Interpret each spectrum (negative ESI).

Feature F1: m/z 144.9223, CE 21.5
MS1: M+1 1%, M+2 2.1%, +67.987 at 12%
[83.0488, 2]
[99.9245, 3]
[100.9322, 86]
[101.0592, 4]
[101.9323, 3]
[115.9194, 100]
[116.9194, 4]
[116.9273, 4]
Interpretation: Reads as inorganic or metal-containing ion. (p = 0.80). Retention 10.4 min.

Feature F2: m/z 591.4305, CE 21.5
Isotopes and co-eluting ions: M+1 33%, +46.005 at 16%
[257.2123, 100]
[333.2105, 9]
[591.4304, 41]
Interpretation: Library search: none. Candidate ion formulas, none certain: C34H60N2O4P- (score 0.26, explains 69%); C32H63O7S- (score 0.12, explains 69%). Retention 10.4 min.

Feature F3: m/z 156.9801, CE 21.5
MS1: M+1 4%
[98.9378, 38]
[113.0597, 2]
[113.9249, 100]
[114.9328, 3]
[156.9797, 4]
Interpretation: Reads as inorganic or metal-containing ion. (p = 0.80). Retention 10.3 min.

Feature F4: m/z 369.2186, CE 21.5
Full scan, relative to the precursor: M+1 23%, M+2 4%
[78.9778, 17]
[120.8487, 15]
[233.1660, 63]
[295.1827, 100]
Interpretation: Ion formula probably C22H29N2O3-. Retention 10.4 min.

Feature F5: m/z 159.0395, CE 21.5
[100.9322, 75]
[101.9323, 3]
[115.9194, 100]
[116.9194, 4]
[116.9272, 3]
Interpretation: Reads as inorganic or metal-containing ion. (p = 0.80) The spectrum may be mixed. Retention 10.3 min.

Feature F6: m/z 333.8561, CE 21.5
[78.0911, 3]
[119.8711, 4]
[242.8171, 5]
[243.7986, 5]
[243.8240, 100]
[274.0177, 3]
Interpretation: Reads as inorganic or metal-containing ion. This scan alone may not settle the call. (p = 0.78). Retention 10.4 min.

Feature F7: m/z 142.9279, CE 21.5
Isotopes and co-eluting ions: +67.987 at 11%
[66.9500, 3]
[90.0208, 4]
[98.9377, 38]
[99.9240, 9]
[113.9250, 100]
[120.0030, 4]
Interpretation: Reads as inorganic or metal-containing ion. (p = 0.80). Retention 10.3 min.

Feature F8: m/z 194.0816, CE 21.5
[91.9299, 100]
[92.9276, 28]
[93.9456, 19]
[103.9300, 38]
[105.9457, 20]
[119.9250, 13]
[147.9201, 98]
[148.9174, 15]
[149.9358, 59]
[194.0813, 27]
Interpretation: Reads as inorganic or metal-containing ion. (p = 0.80) The spectrum may be mixed. Retention 10.4 min.

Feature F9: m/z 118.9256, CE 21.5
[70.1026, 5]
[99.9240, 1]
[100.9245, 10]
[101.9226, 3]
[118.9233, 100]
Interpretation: Reads as inorganic or metal-containing ion. (p = 0.65) The spectrum may be mixed. Retention 10.4 min.

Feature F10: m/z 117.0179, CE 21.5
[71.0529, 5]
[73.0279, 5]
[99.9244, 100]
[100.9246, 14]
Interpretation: Reads as inorganic or metal-containing ion. This scan alone may not settle the call. (p = 0.78) The spectrum may be mixed. Retention 10.3 min.

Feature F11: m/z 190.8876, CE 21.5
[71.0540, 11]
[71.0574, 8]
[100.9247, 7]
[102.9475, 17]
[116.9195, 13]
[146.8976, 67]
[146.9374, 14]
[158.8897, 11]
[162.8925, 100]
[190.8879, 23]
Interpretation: Reads as inorganic or metal-containing ion. (p = 0.80) The spectrum may be mixed. Retention 10.4 min.

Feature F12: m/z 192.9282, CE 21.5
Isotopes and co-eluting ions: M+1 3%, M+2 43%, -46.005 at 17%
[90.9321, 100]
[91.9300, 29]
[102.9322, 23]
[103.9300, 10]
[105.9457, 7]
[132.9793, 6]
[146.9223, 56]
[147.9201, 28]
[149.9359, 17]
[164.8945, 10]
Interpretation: Reads as inorganic or metal-containing ion. (p = 0.80). Retention 10.4 min.

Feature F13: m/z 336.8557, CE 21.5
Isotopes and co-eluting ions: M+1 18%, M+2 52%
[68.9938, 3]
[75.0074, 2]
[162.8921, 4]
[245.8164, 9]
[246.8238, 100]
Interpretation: Reads as inorganic or metal-containing ion. (p = 0.80). Retention 10.4 min.

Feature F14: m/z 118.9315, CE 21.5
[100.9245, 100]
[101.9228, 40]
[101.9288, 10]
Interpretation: Reads as inorganic or metal-containing ion. (p = 0.80) The spectrum may be mixed. Retention 10.3 min.

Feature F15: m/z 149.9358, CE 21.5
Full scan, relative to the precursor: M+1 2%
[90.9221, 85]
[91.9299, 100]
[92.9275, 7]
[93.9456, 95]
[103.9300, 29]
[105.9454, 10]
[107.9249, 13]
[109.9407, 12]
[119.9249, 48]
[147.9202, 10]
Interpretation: Reads as inorganic or metal-containing ion. (p = 0.80). Retention 10.3 min.

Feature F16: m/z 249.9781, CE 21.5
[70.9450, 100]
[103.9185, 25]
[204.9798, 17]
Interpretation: Reads as inorganic or metal-containing ion. This scan alone may not settle the call. (p = 0.78) The spectrum may be mixed. Retention 10.4 min.

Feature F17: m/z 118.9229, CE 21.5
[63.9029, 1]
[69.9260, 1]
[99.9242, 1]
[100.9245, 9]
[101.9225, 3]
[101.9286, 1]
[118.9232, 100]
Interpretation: Reads as inorganic or metal-containing ion. (p = 0.80) The spectrum may be mixed. Retention 10.3 min.

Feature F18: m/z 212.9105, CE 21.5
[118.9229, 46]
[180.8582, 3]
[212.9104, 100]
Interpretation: Reads as inorganic or metal-containing ion. (p = 0.80). Retention 10.3 min.

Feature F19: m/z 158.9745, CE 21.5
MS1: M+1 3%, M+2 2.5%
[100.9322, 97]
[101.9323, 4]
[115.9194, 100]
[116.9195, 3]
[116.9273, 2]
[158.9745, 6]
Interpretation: Reads as inorganic or metal-containing ion. (p = 0.80). Retention 10.4 min.

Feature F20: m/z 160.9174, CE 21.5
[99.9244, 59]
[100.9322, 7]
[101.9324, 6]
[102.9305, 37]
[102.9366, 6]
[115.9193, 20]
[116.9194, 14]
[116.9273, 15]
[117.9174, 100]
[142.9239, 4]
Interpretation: Reads as inorganic or metal-containing ion. (p = 0.80) The spectrum may be mixed. Retention 10.4 min.

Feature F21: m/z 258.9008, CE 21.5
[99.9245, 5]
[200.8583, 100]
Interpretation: Reads as inorganic or metal-containing ion. (p = 0.65). Retention 10.3 min.

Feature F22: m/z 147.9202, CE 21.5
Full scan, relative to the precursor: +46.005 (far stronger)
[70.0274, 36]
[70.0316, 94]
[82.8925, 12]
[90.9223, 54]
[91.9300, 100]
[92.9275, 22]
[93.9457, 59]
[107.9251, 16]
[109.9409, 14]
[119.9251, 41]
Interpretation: Reads as inorganic or metal-containing ion. (p = 0.80). Retention 10.3 min.

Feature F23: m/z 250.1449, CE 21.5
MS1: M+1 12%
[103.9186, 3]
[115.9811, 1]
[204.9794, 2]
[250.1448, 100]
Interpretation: Reads as inorganic or metal-containing ion. This scan alone may not settle the call. (p = 0.78). Retention 10.4 min.

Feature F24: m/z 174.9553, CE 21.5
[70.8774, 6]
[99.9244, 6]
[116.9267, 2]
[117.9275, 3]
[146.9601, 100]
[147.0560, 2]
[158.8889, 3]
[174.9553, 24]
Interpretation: Reads as inorganic or metal-containing ion. (p = 0.80). Retention 10.4 min.

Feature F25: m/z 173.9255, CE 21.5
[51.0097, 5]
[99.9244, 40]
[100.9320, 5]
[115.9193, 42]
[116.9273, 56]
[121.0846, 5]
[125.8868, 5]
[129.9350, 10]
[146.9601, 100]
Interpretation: Reads as inorganic or metal-containing ion. (p = 0.80). Retention 10.3 min.

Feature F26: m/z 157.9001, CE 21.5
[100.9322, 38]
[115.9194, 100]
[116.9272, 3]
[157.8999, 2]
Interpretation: Reads as inorganic or metal-containing ion. (p = 0.80). Retention 10.4 min.

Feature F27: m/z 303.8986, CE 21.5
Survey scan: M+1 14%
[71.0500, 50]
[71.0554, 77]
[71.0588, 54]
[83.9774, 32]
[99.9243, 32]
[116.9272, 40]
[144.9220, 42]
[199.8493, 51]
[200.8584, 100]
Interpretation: Reads as inorganic or metal-containing ion. (p = 0.80). Retention 10.3 min.

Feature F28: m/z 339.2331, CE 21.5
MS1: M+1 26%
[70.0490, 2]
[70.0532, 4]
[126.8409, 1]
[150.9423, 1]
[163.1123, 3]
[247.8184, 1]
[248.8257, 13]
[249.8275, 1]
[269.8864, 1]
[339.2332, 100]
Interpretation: The ion is C23H31O2-. Retention 10.4 min.

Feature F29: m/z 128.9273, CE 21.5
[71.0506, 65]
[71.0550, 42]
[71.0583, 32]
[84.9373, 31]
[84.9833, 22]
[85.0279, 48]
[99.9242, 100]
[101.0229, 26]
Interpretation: Reads as inorganic or metal-containing ion. This scan alone may not settle the call. (p = 0.78) The spectrum may be mixed. Retention 10.4 min.

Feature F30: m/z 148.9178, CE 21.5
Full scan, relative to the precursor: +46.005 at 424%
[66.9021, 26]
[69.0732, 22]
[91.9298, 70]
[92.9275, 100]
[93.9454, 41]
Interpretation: Reads as inorganic or metal-containing ion. (p = 0.65). Retention 10.3 min.

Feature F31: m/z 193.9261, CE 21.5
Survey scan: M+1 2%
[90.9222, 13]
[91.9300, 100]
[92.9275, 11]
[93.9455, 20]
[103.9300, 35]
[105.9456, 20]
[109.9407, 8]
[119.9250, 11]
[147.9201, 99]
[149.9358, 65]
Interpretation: Reads as inorganic or metal-containing ion. (p = 0.80). Retention 10.4 min.

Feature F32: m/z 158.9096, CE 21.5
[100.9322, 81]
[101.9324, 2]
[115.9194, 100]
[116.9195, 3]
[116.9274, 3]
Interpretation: Reads as inorganic or metal-containing ion. (p = 0.80) The spectrum may be mixed. Retention 10.3 min.

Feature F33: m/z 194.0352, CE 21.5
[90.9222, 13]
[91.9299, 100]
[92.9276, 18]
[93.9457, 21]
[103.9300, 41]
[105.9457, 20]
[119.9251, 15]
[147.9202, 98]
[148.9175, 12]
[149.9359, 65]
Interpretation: Reads as inorganic or metal-containing ion. (p = 0.80) The spectrum may be mixed. Retention 10.3 min.

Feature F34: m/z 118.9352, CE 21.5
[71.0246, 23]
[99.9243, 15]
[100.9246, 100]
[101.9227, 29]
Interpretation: Reads as inorganic or metal-containing ion. This scan alone may not settle the call. (p = 0.78) The spectrum may be mixed. Retention 10.4 min.

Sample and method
Species: Solanum lycopersicum
Instrument: Thermo Q Exactive Plus Orbitrap
Preparation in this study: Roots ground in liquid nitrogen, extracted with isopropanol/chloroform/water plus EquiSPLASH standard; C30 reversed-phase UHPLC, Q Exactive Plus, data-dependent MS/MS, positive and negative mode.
Strain: Moneymaker
Material: roots
Method: C30 reversed phase, negative mode
Extract: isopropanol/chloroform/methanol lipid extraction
Treatment: control (no waterlogging)
Project: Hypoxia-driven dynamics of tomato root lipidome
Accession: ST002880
